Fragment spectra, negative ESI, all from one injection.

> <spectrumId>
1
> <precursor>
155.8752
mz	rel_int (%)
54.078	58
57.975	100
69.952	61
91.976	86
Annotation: Reads as inorganic or metal-containing ion. (p = 0.65). RT 0.4 min. CE 53.

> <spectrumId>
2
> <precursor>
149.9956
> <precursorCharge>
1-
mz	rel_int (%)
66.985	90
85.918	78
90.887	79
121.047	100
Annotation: Reads as inorganic or metal-containing ion. (p = 0.65). RT 0.4 min. CE 53.

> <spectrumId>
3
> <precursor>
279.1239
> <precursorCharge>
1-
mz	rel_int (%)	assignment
79.958	27
80.966	3
95.953	4
96.961	67
175.051	4
191.145	100	C13H19O- loss of C2O4
235.134	38	C14H19O3- loss of CO2
279.124	62	C15H19O5- (precursor)
Annotation: Likely formula C15H20O5 ([M-H]-, ion C15H19O5-). A better scan would help confirm this. (p = 0.90). RT 1.0 min. CE 53.

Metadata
Species: Rattus norvegicus
Mass spectrometer: Thermo Q Exactive Orbitrap
Sample: treatment: vehicle (saline); material: serum; health: chronic social isolation (depression model); time: 3 weeks treatment; chromatography: HILIC; SeQuant ZIC-HILIC (150 x 2.1mm,5um); group: Chronic social isolation
Dataset: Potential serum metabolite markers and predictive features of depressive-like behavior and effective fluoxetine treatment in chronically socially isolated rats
